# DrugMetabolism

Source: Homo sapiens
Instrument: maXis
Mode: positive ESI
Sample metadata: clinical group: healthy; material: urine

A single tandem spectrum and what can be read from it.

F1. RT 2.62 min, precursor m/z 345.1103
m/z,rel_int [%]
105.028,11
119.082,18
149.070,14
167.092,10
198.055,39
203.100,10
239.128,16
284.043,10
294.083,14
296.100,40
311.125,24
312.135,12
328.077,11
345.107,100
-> No confident formula. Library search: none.
